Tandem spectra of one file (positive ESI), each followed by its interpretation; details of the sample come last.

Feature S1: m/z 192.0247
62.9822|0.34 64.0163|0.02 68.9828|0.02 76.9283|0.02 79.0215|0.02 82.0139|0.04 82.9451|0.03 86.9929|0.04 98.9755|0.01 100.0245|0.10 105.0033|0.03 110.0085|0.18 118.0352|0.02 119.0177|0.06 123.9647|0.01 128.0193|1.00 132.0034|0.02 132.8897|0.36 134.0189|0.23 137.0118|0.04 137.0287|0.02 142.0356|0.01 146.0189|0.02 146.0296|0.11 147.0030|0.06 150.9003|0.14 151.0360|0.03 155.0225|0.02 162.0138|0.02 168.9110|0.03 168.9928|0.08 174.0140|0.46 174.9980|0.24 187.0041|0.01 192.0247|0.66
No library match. No confident formula. Precursor loses NH3 to 174.9980, H2O to 174.0140, C5H7NO3 to 62.9822. RT = 0.7 min

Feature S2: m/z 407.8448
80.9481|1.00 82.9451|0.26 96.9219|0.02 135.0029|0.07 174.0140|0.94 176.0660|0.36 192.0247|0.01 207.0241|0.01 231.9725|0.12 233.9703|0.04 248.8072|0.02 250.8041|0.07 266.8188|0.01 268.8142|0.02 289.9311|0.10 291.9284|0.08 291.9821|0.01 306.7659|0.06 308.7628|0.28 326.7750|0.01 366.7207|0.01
Reads as inorganic or metal-containing ion. Estimated probability 0.80. RT = 0.7 min

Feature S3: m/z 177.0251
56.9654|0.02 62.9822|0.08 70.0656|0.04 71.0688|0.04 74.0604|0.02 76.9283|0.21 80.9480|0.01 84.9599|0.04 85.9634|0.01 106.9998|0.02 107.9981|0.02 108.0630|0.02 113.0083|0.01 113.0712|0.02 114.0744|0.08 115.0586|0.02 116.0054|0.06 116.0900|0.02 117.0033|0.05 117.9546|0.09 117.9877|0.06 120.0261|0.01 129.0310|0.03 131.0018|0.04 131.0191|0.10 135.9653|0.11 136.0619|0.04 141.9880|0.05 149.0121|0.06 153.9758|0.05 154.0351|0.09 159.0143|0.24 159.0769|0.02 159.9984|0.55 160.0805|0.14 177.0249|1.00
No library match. No confident formula. Precursor loses NH3 to 159.9984, H2O to 159.0143, CH2O2 to 131.0191. RT = 0.7 min

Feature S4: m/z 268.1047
80.9481|0.03 135.0029|0.01 136.0619|1.00 [C5H6N5+] 146.0191|0.03 150.0141|0.02 152.0686|0.02 204.0179|0.01 208.0278|0.03 210.0188|0.04 210.0502|0.15 268.1042|0.12 [C10H14N5O4+ precursor]
Best ion formula, uncertain: C10H14N5O4+. A better scan would help confirm this. Estimated probability 0.72. RT = 0.7 min.
Possible structures for C10H13N5O4 [M+H]+ (probability): 2-(hydroxymethyl)-5-(2-imino-1H-purin-9-yl)oxolane-3,4-diol, N=c1nc2c(c[nH]1)ncn2C1OC(CO)C(O)C1O, p=10% | Adenosine, Nc1ncnc2c1ncn2C1OC(CO)C(O)C1O, p=3% | Nc1nncc2c1ncn2C1OC(CO)C(O)C1O, p=3% | not listed, p=84%

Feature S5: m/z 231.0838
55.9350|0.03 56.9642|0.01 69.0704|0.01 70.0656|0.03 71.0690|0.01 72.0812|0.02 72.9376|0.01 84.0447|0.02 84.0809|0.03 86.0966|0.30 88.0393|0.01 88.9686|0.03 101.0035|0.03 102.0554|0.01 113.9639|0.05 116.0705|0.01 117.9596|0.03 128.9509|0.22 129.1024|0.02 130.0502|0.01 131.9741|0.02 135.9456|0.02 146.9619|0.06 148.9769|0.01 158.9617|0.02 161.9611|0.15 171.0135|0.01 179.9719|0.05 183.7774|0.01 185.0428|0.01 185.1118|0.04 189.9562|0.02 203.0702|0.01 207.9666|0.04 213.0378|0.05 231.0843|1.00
Reads as inorganic or metal-containing ion. Estimated probability 0.80. RT = 0.8 min

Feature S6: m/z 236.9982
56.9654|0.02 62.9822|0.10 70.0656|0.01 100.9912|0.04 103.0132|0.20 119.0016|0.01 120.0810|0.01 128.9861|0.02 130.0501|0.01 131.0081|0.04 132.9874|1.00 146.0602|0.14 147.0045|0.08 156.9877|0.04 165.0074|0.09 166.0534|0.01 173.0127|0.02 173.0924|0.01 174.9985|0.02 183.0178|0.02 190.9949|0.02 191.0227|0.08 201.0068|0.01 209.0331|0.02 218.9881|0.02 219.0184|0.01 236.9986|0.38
Reads as inorganic or metal-containing ion. A better scan would help confirm this. Estimated probability 0.78. RT = 0.8 min

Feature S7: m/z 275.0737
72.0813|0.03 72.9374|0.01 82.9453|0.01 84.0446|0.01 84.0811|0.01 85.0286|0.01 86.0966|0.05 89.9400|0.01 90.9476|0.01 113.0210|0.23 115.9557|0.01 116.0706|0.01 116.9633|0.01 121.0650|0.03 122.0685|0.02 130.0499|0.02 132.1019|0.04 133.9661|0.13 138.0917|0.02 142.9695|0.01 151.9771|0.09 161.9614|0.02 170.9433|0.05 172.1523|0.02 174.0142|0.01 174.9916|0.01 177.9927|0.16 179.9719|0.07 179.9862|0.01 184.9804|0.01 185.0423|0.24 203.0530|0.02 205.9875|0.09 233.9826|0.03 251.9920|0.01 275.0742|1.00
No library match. No confident formula. Precursor loses C6H10O5 to 113.0210. Fragments with one fitting formula: 130.0499 C5H8NO3+, 121.0650 C8H9O+, 84.0446 C4H6NO+, 72.0813 C4H10N+. RT = 0.8 min

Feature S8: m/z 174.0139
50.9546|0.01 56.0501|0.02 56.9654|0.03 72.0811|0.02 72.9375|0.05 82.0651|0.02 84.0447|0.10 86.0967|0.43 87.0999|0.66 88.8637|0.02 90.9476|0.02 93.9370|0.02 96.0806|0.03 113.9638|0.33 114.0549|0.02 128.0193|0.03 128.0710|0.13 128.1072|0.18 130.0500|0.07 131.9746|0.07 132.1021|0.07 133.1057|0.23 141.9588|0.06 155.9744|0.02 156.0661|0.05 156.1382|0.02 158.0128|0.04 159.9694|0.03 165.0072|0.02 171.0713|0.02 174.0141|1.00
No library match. No confident formula. RT = 0.9 min

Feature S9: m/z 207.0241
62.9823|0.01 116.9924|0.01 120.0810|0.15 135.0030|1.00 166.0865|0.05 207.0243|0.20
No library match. Ranked ion formulas (unconfirmed): C7H12O3PS+ (score 0.10, explains 60%). RT = 0.9 min

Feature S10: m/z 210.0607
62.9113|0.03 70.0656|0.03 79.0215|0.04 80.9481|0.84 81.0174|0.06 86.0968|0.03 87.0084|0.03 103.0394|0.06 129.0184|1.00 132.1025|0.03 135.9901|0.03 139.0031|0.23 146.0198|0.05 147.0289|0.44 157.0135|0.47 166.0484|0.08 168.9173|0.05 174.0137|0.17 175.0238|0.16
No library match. No confident formula. Precursor loses H2O + NH3 to 175.0238. Fragments with one fitting formula: 147.0289 C5H7O5+, 103.0394 C4H7O3+. RT = 0.9 min

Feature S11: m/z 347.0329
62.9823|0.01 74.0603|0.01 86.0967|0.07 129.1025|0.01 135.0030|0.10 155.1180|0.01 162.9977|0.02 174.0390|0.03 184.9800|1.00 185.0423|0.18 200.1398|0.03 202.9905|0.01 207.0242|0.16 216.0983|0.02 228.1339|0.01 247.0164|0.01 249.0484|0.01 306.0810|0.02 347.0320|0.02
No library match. No confident formula. Precursor loses C6H10O5 to 184.9800. Fragments with one fitting formula: 86.0967 C5H12N+. RT = 0.9 min

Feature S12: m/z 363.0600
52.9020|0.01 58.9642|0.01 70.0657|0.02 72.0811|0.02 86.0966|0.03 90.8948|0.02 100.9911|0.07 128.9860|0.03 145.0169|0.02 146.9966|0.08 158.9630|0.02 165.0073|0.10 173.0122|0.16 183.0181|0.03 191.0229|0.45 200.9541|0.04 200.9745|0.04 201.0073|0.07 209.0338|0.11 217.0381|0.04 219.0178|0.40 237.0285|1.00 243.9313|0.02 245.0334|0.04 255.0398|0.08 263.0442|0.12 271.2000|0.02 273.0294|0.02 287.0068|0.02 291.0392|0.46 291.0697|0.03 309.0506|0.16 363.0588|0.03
Reads as metal adduct ion. Estimated probability 0.80. RT = 1.0 min

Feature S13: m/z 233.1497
56.0501|0.06 [C3H6N+] 58.0659|0.02 72.0812|0.01 74.0604|1.00 [C3H8NO+] 84.0450|0.04 86.0966|0.17 [C5H12N+] 101.0714|0.03 132.1021|0.25 [C6H14NO2+] 169.1346|0.03 187.0869|0.06 187.1442|0.17 [C9H19N2O2+ (loss of CH2O2)] 215.1403|0.06 [C10H19N2O3+ (loss of H2O)] 233.1500|0.17 [C10H21N2O4+ precursor]
Likely formula C10H20N2O4 ([M+H]+, ion C10H21N2O4+). Class: Carboxylic acids and derivatives. Estimated probability 0.99. RT = 1.0 min.
Possible structures for C10H20N2O4 [M+H]+ (probability): Threonylleucine, CC(C)CC(NC(=O)C(N)C(C)O)C(=O)O, p=30% | Thr-Ile, CCC(C)C(NC(=O)C(N)C(C)O)C(=O)O, p=10% | not listed, p=60%

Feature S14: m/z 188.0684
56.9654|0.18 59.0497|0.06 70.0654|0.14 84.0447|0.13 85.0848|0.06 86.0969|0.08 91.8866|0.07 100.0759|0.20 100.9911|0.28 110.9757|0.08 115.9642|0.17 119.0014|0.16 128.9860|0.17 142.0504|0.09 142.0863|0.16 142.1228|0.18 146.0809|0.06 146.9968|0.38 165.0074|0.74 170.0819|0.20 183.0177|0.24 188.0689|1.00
Best ion formula, uncertain: C9H11NNaO2+. This ion alone may not settle the call. Some main peaks are unassigned, so the spectrum may be mixed. RT = 1.1 min

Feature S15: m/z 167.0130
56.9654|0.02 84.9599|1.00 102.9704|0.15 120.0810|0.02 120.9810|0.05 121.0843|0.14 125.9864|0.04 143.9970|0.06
Reads as inorganic or metal-containing ion. Estimated probability 0.80. RT = 1.2 min

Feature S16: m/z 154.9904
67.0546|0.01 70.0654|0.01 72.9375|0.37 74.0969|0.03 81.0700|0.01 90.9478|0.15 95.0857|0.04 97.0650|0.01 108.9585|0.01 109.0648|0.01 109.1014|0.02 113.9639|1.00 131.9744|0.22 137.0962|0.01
Reads as inorganic or metal-containing ion. Estimated probability 0.80. RT = 1.2 min

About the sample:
Acquired on: Q Exactive
Extract: methanol-water 1:1
Method: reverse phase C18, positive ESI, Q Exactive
Material: Pickles
Project: Burger ingredients common human diet
Accession: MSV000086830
